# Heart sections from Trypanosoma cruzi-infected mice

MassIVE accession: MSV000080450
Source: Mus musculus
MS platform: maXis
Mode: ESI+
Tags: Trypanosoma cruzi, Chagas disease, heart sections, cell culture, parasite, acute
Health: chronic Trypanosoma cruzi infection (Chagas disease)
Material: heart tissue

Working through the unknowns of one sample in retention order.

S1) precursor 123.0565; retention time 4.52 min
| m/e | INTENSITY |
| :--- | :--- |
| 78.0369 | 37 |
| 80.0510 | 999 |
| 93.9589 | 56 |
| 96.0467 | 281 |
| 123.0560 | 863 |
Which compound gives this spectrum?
Neutral losses: HCN to 96.0467, HNCO to 80.0510. Tentatively Nicotinamide, NC(=O)c1cccnc1 (C6H6N2O, [M+H]+). Class: Pyridines and derivatives. This scan alone may not settle the call.
Structure candidates for C6H6N2O [M+H]+, most likely first: 58% Nicotinamide, NC(=O)c1cccnc1; 9% Isonicotinamide, NC(=O)c1ccncc1; 33% none of these

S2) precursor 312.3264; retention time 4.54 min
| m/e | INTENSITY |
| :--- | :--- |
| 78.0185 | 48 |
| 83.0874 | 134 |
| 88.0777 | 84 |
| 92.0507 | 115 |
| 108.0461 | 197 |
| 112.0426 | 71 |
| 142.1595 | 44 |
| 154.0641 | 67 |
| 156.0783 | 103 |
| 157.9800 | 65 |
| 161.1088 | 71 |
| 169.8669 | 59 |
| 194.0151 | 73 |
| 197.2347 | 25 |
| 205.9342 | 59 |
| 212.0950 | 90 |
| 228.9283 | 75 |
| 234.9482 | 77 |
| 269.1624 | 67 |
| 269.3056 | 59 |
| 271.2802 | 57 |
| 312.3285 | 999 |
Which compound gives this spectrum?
Tentative composition C20H42NO+. This scan alone may not settle the call.

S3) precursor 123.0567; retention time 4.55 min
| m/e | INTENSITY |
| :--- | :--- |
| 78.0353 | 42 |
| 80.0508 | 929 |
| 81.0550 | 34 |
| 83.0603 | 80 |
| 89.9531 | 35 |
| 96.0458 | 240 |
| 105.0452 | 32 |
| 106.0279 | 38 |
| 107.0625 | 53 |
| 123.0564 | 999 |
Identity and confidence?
Neutral losses: HCN to 96.0458, HNCO to 80.0508. Fragments with one fitting formula: 96.0458 C5H6NO+, 80.0508 C5H6N+. No confident formula. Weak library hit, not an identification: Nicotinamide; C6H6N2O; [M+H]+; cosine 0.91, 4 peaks.

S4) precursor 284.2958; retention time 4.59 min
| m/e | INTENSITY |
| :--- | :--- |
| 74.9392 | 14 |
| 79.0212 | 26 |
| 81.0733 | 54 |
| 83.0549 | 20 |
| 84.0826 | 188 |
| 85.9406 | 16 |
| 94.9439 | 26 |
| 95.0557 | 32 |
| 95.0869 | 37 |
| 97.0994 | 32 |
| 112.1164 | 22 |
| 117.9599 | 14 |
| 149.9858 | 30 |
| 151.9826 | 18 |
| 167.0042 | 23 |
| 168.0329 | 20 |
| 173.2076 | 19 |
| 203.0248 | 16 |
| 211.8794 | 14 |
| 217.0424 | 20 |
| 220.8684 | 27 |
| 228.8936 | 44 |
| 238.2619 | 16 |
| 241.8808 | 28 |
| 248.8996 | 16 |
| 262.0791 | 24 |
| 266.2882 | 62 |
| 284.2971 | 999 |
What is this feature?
Tentative composition C18H38NO+.

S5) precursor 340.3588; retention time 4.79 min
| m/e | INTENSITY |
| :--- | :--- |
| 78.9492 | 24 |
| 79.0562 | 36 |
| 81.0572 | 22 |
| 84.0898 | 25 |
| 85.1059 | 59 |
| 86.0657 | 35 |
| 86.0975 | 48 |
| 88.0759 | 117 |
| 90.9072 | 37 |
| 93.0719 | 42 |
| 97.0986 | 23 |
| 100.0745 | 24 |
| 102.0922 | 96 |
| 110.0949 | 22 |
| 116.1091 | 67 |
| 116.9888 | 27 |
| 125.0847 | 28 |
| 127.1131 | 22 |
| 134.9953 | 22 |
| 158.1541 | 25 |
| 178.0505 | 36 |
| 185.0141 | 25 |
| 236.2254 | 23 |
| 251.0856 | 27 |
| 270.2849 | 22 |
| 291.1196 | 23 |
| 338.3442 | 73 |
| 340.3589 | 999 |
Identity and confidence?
Tentative composition C22H46NO+. This scan alone may not settle the call.

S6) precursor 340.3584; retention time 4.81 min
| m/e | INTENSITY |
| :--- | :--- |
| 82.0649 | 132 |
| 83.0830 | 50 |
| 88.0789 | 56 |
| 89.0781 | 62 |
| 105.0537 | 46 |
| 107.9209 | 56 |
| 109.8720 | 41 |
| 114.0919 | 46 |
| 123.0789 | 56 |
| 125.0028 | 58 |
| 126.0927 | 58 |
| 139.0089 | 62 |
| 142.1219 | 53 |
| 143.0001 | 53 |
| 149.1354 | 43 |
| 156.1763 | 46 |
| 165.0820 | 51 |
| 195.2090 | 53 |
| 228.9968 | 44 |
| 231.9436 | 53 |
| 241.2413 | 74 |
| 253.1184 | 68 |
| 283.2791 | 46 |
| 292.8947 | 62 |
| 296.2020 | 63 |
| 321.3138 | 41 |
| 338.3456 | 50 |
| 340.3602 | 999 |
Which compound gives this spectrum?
Tentative composition C22H46NO+. This scan alone may not settle the call.

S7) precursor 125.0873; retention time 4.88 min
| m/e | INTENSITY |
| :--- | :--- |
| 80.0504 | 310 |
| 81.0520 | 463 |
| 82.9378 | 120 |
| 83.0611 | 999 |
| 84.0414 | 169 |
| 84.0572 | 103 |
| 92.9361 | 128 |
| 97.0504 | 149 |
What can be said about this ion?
No confident formula. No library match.

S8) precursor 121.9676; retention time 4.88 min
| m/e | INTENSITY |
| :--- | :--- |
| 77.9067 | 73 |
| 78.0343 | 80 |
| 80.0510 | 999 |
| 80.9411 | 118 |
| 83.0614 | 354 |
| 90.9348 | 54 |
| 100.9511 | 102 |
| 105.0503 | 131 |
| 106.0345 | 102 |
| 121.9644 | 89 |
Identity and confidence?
No confident formula. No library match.

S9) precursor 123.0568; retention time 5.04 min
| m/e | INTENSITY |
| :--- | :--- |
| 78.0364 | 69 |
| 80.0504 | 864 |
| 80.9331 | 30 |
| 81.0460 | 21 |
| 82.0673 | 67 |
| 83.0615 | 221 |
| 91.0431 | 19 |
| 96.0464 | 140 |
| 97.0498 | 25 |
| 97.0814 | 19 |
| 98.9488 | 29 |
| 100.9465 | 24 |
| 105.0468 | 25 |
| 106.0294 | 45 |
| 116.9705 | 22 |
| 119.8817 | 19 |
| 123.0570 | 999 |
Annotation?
Neutral losses: HCN to 96.0464, HNCO to 80.0504. Fragments with one fitting formula: 83.0615 C4H7N2+, 80.0504 C5H6N+. No confident formula. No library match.

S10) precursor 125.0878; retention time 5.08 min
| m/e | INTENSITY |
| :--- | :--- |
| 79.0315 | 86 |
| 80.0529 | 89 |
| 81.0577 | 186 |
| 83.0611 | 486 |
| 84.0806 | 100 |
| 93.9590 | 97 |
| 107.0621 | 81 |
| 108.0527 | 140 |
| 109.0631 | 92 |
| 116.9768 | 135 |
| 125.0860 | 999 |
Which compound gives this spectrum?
No confident formula. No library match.

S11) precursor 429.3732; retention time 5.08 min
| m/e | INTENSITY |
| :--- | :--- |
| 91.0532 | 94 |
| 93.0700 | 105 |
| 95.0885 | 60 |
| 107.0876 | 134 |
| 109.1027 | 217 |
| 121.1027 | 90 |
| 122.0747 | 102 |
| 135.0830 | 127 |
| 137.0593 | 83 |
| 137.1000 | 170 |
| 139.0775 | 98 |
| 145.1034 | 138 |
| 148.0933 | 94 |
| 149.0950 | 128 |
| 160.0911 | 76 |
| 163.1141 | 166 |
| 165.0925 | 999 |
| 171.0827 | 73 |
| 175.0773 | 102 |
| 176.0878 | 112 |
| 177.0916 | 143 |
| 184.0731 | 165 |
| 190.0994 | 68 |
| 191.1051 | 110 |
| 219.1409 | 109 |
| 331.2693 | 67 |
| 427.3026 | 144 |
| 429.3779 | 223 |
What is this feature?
Tentative composition C29H49O2+.

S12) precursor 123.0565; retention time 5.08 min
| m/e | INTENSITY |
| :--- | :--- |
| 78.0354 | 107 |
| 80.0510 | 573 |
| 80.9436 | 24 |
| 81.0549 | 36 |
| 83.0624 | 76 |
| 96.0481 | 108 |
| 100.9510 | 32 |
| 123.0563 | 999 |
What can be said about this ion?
Neutral losses: HNCO to 80.0510, CH3NO to 78.0354. Tentative composition C6H7N2O+. This scan alone may not settle the call.
Structure candidates for C6H6N2O [M+H]+, most likely first: 40% Nicotinamide, NC(=O)c1cccnc1; 3% Isonicotinamide, NC(=O)c1ccncc1; 57% none of these

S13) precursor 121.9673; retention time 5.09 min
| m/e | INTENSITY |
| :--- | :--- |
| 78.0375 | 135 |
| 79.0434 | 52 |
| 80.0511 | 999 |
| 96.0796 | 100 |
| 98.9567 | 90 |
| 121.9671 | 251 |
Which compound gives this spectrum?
Likely inorganic or metal-containing ion. This scan alone may not settle the call.

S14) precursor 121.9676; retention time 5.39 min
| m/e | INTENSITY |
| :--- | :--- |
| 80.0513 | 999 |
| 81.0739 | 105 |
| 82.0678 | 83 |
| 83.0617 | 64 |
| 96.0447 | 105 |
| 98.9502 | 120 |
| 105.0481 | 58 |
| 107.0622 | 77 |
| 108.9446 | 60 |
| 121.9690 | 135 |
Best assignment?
Likely inorganic or metal-containing ion. This scan alone may not settle the call.

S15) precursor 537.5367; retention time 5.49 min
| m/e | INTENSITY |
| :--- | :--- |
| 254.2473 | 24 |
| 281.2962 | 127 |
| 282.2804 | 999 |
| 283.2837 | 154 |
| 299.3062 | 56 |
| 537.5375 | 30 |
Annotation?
Tentatively N-[2-(hexadecanoylamino)ethyl]hexadecanamide, CCCCCCCCCCCCCCCC(=O)NCCNC(=O)CCCCCCCCCCCCCCC or a related isomer (C34H68N2O2, [M+H]+). Class: Fatty Acyls.
Structure candidates for C34H68N2O2 [M+H]+, most likely first: 68% N-[2-(hexadecanoylamino)ethyl]hexadecanamide, CCCCCCCCCCCCCCCC(=O)NCCNC(=O)CCCCCCCCCCCCCCC; 32% none of these

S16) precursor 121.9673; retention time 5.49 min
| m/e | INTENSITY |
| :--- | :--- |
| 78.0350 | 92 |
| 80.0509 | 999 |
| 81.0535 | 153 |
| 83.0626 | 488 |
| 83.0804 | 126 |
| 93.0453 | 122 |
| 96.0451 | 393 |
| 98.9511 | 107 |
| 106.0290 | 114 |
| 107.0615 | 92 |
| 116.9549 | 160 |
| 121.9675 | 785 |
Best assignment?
Likely inorganic or metal-containing ion. This scan alone may not settle the call.

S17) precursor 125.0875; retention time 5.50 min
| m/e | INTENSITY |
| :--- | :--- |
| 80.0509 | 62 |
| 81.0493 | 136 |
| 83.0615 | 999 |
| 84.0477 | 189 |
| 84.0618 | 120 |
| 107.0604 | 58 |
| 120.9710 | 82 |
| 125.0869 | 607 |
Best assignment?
No confident formula. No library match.

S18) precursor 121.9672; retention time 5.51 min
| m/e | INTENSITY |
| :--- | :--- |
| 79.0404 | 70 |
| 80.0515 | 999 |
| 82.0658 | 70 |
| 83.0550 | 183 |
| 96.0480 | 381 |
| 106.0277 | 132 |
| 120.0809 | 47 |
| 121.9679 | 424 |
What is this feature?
Likely inorganic or metal-containing ion. This scan alone may not settle the call.

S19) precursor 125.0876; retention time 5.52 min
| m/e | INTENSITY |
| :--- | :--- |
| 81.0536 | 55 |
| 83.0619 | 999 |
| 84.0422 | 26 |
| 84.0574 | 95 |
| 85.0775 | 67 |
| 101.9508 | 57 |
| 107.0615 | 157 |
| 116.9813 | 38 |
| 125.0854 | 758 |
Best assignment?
No confident formula. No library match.
